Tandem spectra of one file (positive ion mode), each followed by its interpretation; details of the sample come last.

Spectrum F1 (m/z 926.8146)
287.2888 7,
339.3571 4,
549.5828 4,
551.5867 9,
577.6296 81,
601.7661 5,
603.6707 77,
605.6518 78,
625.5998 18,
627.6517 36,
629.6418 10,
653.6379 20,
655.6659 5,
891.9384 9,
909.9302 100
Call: Ion formula probably C59H108NO6+. Retention time: 28.2 min.

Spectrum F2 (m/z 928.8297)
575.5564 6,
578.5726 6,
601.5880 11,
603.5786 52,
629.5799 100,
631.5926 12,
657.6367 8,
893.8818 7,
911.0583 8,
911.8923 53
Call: Ion formula probably C59H110NO6+. Retention time: 28.2 min.

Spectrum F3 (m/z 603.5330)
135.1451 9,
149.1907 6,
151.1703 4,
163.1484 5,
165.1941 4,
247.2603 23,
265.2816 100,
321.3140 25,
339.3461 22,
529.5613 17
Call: Main product ions: 321.3140 C22H41O+, 163.1484 C12H19+. Ion formula probably C39H71O4+. Some main peaks are unassigned, so the spectrum may be mixed. Retention time: 28.2 min.

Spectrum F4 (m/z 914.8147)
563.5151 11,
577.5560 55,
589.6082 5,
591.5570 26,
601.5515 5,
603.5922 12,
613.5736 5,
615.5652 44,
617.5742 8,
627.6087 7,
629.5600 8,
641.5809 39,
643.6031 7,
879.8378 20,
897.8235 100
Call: Peaks explained: 643.6031 C43H79O3+, 577.5560 C38H73O3+. Ion formula probably C58H108NO6+. Retention time: 28.2 min.

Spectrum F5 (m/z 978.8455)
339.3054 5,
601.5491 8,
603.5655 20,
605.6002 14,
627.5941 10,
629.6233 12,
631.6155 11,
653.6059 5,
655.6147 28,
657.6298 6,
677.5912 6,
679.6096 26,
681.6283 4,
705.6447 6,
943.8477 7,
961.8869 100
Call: Ion formula probably C63H112NO6+. A better scan would help confirm this. Retention time: 28.2 min.

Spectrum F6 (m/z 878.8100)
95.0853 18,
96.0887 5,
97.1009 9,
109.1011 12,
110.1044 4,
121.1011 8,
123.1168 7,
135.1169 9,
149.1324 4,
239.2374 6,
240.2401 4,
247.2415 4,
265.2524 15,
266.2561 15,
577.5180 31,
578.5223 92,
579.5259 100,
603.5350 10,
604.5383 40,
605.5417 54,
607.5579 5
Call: Ion formula probably C55H106NO6+. The selected precursor is its M+2 isotope peak. Retention time: 28.2 min.

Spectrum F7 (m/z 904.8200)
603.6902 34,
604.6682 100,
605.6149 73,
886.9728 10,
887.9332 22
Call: Ion formula probably C57H108NO6+. The selected precursor is its M+2 isotope peak. Retention time: 28.2 min.

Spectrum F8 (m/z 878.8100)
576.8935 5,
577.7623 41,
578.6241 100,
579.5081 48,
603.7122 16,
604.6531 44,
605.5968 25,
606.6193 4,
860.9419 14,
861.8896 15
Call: Ion formula probably C55H106NO6+. The selected precursor is its M+2 isotope peak. Retention time: 28.2 min.

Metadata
Source: Homo sapiens
MS platform: LTQ Orbitrap Velos
Treatment: Ebola virus infection
Time: 24 h
Method: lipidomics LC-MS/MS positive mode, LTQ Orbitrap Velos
Material: hepatocarcinoma cell line cells
Extract: chloroform/methanol lipid phase (MPLEx)
Data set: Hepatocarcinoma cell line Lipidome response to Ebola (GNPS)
